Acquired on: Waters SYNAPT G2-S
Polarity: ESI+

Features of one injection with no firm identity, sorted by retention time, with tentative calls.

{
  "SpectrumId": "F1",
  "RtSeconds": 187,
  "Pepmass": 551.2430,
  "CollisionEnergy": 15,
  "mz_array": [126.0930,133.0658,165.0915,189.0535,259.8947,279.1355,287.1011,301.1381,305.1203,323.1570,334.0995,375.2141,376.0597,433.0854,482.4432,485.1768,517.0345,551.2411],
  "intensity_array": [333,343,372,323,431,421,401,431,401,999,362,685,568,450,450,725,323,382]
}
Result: Losses from the precursor: C6H8O6 to 375.2141.

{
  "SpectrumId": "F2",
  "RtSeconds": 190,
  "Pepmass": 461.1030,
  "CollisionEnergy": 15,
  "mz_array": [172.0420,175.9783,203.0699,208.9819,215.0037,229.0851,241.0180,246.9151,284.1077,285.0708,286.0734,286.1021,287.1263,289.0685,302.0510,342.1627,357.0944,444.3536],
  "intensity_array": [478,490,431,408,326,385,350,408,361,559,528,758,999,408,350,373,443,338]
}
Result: Losses from the precursor: C6H8O6 to 285.0708.

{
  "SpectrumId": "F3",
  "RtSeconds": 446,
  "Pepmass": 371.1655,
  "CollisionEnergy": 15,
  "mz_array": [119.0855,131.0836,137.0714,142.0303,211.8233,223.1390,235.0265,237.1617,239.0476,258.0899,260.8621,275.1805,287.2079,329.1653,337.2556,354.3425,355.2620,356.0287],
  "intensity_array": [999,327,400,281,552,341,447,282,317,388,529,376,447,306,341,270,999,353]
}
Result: Small ions: 119.0855 C9H11+. The spectrum may be mixed.

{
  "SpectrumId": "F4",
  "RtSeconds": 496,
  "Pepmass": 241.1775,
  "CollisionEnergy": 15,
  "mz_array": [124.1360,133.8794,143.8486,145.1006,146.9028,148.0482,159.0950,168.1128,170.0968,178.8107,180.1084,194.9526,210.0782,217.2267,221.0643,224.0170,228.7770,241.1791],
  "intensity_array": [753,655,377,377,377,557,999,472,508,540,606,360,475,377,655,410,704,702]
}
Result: Not annotated.
